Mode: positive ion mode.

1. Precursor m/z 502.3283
104.1059 2
217.0220 3
239.1489 7
266.2842 39 C18H36N+
284.2947 15 C18H38NO+
319.1925 5
337.2204 3
364.2616 10
379.2508 4
392.2754 4
401.1949 15
401.3402 3
420.2888 10 C21H43NO5P+ (C3H7NaO lost)
421.3557 8
435.3698 3
436.9120 3
438.2980 100 C21H45NO6P+ (C3H5Na lost)
438.3779 6
443.2523 18 C21H41NaO6P+ (C3H9N lost)
452.3035 5
452.3753 19
452.4115 3
459.2456 5
502.3302 27 C24H50NNaO6P+ (precursor)
Interpretation: Tentative composition C24H50NNaO6P+. Another ion of the same compound would help confirm this. RT = 2.0 min

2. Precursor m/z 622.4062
184.0728 58 C5H15NO4P+
453.3204 2
510.3565 28 C25H53NO7P+
564.3661 3
594.3761 100 C29H57NO9P+ (C2H4 lost)
622.4081 92 C31H61NO9P+ (precursor)
Interpretation: Tentative composition C31H61NO9P+. Class: Glycerophospholipids. RT = 2.0 min

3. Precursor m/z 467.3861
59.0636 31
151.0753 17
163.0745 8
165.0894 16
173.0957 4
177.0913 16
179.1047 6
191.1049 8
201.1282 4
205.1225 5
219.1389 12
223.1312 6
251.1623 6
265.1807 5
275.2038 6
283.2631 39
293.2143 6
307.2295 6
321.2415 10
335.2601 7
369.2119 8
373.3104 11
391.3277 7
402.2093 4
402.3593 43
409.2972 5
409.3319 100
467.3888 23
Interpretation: Formula candidates: C27H51N2O4+ 0.11. RT = 2.0 min

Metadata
Species: Rattus norvegicus
Study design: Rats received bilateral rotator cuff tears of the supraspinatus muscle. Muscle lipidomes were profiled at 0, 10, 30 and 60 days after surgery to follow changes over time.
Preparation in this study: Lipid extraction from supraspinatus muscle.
Material: supraspinatus muscle
Time: 30 days after surgery
Health: rotator cuff tear
Setting: left shoulder
Project: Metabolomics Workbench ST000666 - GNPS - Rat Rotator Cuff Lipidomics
